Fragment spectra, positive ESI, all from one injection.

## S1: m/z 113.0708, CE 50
44.0495 100 C2H6N+
56.0227 23
78.0298 22
109.8888 23
113.0708 50 precursor
ID: Ion formula probably C5H9N2O+. Confidence 0.85. RT 15.9 min.

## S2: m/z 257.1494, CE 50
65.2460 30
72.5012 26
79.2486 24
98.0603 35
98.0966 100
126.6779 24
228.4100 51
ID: Ion formula probably C12H21N2O4+. Much of the strong signal is not assigned to this ion. RT 15.9 min.

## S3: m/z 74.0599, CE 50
42.9033 9
43.5310 10
46.0651 40 C2H8N+
56.0492 66 C3H6N+
57.0334 26 C3H5O+
57.0698 13
74.0600 100 precursor
ID: Likely formula C3H7NO ([M+H]+, ion C3H8NO+). Confidence 0.74. The spectrum may be mixed. RT 15.9 min.
Possible structures for C3H7NO [M+H]+ (probability): Propanamide, CCC(N)=O: 0.25; Acetone oxime, CC(C)=NO: 0.12; N-Methylacetamide, CNC(C)=O: 0.12; 2-aminoprop-2-en-1-ol, C=C(N)CO: 0.07; something else: 0.44

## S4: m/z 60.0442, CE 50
42.0336 4 C2H4N+
42.5254 3
43.0178 47 C2H3O+
57.6118 2
60.0443 100 precursor
ID: The ion is C2H6NO+. Confidence 1.00. RT 15.9 min.

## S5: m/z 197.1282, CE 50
65.5412 47
69.0455 42 C3H5N2+
75.3910 44
86.0963 70 C5H12N+
98.0599 100 C5H8NO+
ID: Likely formula C10H16N2O2 ([M+H]+, ion C10H17N2O2+). Confidence 0.70. RT 16.0 min.

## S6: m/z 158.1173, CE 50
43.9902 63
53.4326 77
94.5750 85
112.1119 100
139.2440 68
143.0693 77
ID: The ion is C8H16NO2+. This scan alone may not settle the call. Much of the strong signal is not assigned to this ion. RT 16.0 min.

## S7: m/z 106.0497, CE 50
60.0443 100 C2H6NO+
95.1516 34
ID: [M+H]+ of C3H7NO3; best candidate, uncertain: SERINE, NC(CO)C(=O)O. Class: Carboxylic acids and derivatives. This scan alone may not settle the call. Confidence 0.70. RT 16.0 min.
Possible structures for C3H7NO3 [M+H]+ (probability): SERINE, NC(CO)C(=O)O: 0.70; something else: 0.30

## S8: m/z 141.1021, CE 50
60.8302 28
63.8628 30
72.0807 100 C4H10N+
138.5490 34
ID: Likely formula C7H12N2O ([M+H]+, ion C7H13N2O+). This scan alone may not settle the call. Confidence 0.76. The spectrum may be mixed. RT 16.0 min.

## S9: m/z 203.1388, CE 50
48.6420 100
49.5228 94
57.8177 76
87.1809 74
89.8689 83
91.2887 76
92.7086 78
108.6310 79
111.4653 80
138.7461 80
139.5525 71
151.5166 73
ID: The ion is C9H19N2O3+. This scan alone may not settle the call. Much of the strong signal is not assigned to this ion. RT 16.0 min.

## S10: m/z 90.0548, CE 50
44.0494 100 C2H6N+
68.8292 6
72.0807 10
ID: [M+H]+ of C3H7NO2; best candidate, uncertain: Alanine, CC(N)C(=O)O. Confidence 0.51. RT 16.0 min.
Possible structures for C3H7NO2 [M+H]+ (probability): Alanine, CC(N)C(=O)O: 0.51; Sarcosine, CNCC(=O)O: 0.13; something else: 0.36

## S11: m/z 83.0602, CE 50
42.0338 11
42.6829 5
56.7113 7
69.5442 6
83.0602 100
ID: Ion formula probably C4H7N2+. Possibly formed in the source. RT 16.0 min.

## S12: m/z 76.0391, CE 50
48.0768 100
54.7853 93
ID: Ion formula probably C2H6NO2+. This scan alone may not settle the call. Much of the strong signal is not assigned to this ion. RT 16.0 min.

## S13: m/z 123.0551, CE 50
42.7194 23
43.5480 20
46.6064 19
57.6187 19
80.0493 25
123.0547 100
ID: The ion is C6H7N2O+. This scan alone may not settle the call. The spectrum may be mixed. RT 16.0 min.

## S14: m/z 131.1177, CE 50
52.0589 73
72.0805 63 C4H10N+
72.9388 59
86.0963 100 C5H12N+
ID: Likely formula C6H14N2O ([M+H]+, ion C6H15N2O+). Confidence 0.89. RT 16.0 min.
Possible structures for C6H14N2O [M+H]+ (probability): 2-(ethylamino)butanamide, CCNC(CC)C(N)=O: 0.09; isoleucinamide, CCC(C)C(N)C(N)=O: 0.04; 2-(methylamino)pentanamide, CCCC(NC)C(N)=O: 0.03; something else: 0.84

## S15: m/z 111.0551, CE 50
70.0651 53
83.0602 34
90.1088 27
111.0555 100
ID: Ion formula probably C5H7N2O+. RT 16.0 min.

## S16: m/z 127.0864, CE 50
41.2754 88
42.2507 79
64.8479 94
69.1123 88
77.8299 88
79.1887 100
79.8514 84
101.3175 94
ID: The ion is C6H11N2O+. This ion alone may not settle the call. Much of the strong signal is not assigned to this ion. RT 16.0 min.

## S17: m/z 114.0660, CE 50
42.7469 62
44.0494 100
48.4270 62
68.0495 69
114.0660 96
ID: Likely formula C4H7N3O ([M+H]+, ion C4H8N3O+). The spectrum may be mixed. RT 16.0 min.

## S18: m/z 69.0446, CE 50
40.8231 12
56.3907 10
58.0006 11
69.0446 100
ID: The ion is C3H5N2+. Possibly formed in the source. RT 16.0 min.

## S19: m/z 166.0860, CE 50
45.6301 4
50.2546 3
51.5919 3
59.7263 4
71.6741 3
90.7051 3
94.6628 3
103.0538 17 C8H7+
120.0807 100 C8H10N+ phenylalanine immonium
139.7431 3
ID: [M+H]+ of C9H11NO2, probably Phenylalanine, NC(Cc1ccccc1)C(=O)O. This scan alone may not settle the call. Confidence 0.89. RT 16.0 min.
Possible structures for C9H11NO2 [M+H]+ (probability): Phenylalanine, NC(Cc1ccccc1)C(=O)O: 0.89; something else: 0.11

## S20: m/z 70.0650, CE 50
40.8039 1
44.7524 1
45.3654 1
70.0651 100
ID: The ion is C4H8N+. This scan alone may not settle the call. RT 16.0 min.

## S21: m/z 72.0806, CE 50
42.9518 3
44.0495 3
45.5703 2
55.0541 68 C4H7+
55.6317 3
55.9930 2
57.0572 12
58.6507 2
72.0807 100 precursor
ID: The ion is C4H10N+. Possibly formed in the source. Confidence 1.00. RT 16.0 min.

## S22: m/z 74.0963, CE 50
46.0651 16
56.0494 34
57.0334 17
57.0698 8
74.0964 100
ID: Likely formula C4H11N ([M+H]+, ion C4H12N+). RT 16.0 min.

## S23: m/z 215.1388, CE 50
61.8324 5
70.0651 100 C4H8N+
108.8987 5
122.7660 5
153.6037 5
187.1230 7
ID: Ion formula probably C10H19N2O3+. Confidence 0.85. RT 16.0 min.

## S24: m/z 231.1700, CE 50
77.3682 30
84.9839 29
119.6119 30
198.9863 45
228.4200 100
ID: The ion is C11H23N2O3+. This scan alone may not settle the call. Much of the strong signal is not assigned to this ion. RT 16.0 min.

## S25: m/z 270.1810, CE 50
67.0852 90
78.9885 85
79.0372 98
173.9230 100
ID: The ion is C13H24N3O3+. This scan alone may not settle the call. Much of the strong signal is not assigned to this ion. RT 16.0 min.

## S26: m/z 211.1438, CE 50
70.0650 95 C4H8N+
84.0443 74 C4H6NO+
98.0598 100 C5H8NO+
185.1827 68
ID: Likely formula C11H18N2O2 ([M+H]+, ion C11H19N2O2+). Confidence 0.73. The spectrum may be mixed. RT 16.0 min.
Possible structures for C11H18N2O2 [M+H]+ (probability): Cyclo(proline-leucine), CC(C)CC1NC(=O)C2CCCN2C1=O: 0.26; something else: 0.74

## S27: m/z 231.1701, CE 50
55.0542 19 C4H7+
69.0702 10 C5H9+
72.0807 100 C4H10N+
86.0963 93 C5H12N+
89.9342 10
ID: [M+H]+ of C11H22N2O3; a weak lead is ValylIsoleucine, CCC(C)C(NC(=O)C(N)C(C)C)C(=O)O or something close to it. Confidence 0.55. RT 16.0 min.

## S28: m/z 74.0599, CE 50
45.0150 11
46.0651 24 C2H8N+
46.7110 12
51.0982 11
56.0494 75 C3H6N+
57.0335 34 C3H5O+
57.0700 22
72.4316 10
74.0600 100 precursor
ID: Likely formula C3H7NO ([M+H]+, ion C3H8NO+). Confidence 0.73. The spectrum may be mixed. RT 16.0 min.
Possible structures for C3H7NO [M+H]+ (probability): Propanamide, CCC(N)=O: 0.25; Aminoacetone, CC(=O)CN: 0.09; 2-aminoprop-2-en-1-ol, C=C(N)CO: 0.08; N-Methylacetamide, CNC(C)=O: 0.08; something else: 0.50

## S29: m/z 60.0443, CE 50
42.0337 6 C2H4N+
43.0177 42 C2H3O+
52.1166 3
60.0443 100 precursor
ID: [M+H]+ of C2H5NO, probably Acetamide, CC(N)=O. Confidence 0.81. RT 16.0 min.
Possible structures for C2H5NO [M+H]+ (probability): Acetamide, CC(N)=O: 0.81; something else: 0.19

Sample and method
MS platform: Thermo Orbitrap Exploris 240
Run type: blank
Sample: material: Bacterial cells
Title: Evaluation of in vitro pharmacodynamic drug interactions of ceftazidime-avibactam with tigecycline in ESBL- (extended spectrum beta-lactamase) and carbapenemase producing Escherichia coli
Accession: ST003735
